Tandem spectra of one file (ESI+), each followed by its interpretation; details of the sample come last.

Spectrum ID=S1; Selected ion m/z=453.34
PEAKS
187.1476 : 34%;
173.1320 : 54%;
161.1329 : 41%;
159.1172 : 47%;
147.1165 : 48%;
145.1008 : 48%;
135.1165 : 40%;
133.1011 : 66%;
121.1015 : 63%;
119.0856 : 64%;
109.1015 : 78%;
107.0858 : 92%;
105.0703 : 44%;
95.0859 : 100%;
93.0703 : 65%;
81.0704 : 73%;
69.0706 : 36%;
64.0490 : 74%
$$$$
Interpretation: Low-mass fragments fit 161.1329 C12H17+, 159.1172 C12H15+, 119.0856 C9H11+, 109.1015 C8H13+, 107.0858 C8H11+, 105.0703 C8H9+, 95.0859 C7H11+, 93.0703 C7H9+, 81.0704 C6H9+. Eluted at 5.8 min.

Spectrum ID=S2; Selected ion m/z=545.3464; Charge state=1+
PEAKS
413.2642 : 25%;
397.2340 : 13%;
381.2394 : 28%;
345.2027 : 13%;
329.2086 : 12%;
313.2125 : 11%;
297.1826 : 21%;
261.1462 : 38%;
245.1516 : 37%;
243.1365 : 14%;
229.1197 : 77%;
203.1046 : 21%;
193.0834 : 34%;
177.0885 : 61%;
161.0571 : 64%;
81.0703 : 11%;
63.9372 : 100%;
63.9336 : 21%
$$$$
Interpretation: Low-mass fragments fit 81.0703 C6H9+. Eluted at 5.8 min.

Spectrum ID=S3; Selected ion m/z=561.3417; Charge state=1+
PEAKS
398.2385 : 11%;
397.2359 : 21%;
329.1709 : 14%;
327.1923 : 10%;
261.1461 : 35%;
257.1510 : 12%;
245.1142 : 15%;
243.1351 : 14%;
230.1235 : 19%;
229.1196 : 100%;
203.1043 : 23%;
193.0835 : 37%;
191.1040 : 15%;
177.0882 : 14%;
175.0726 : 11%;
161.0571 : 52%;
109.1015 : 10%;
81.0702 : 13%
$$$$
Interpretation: Low-mass fragments fit 109.1015 C8H13+, 81.0702 C6H9+. Eluted at 5.8 min.

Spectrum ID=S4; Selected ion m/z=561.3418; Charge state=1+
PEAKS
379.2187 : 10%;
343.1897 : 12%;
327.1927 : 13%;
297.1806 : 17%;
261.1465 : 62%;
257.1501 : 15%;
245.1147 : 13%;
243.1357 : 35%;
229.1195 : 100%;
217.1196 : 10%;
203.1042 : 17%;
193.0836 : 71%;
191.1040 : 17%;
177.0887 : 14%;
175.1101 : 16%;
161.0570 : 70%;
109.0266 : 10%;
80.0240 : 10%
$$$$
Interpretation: Low-mass fragments fit 80.0240 C3H2N3+. Eluted at 5.8 min.

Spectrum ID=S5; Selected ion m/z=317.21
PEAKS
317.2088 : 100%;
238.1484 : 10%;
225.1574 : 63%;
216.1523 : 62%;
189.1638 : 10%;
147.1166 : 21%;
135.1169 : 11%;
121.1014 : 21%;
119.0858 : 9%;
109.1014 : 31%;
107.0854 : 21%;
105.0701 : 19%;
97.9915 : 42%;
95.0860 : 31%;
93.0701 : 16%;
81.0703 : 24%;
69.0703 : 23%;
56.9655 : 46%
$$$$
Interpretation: Low-mass fragments fit 119.0858 C9H11+, 109.1014 C8H13+, 107.0854 C8H11+, 105.0701 C8H9+, 95.0860 C7H11+, 93.0701 C7H9+, 81.0703 C6H9+, 69.0703 C5H9+. Eluted at 5.8 min.

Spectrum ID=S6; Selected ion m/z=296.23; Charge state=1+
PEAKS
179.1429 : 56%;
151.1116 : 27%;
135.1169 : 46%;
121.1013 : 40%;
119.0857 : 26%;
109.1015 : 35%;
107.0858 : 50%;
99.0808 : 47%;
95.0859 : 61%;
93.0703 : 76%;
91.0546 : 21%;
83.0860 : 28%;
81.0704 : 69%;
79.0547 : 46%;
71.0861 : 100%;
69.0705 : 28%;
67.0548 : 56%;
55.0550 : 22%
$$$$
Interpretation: Composition C18H31O3+; not identified further. The selected precursor is its M+1 isotope peak. Eluted at 5.8 min.

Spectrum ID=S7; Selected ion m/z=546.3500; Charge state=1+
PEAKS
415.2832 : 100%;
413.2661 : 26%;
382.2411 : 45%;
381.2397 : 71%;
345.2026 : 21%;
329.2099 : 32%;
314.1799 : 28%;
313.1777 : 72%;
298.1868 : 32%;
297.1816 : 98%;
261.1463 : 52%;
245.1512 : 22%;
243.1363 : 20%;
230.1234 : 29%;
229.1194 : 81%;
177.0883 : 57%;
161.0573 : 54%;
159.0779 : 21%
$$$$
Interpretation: Not annotated. Eluted at 5.8 min.

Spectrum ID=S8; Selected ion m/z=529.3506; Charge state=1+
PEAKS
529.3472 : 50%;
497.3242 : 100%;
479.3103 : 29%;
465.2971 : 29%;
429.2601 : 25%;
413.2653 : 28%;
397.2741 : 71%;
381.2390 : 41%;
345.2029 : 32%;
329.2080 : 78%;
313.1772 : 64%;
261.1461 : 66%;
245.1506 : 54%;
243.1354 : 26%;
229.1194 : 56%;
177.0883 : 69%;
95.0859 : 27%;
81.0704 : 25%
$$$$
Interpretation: Low-mass fragments fit 95.0859 C7H11+, 81.0704 C6H9+. Eluted at 5.8 min.

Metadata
Organism or sample type: Euphorbiaceae
Acquired on: Q-Exactive Plus
Preparation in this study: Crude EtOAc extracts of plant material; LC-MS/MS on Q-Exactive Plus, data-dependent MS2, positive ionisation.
Extract: ethyl acetate
Material: plant crude extract
Setting: New Caledonia
Method: Q-Exactive Plus, ddMS2, positive mode
Data set: New Caledonian Euphorbiaceae part2
MassIVE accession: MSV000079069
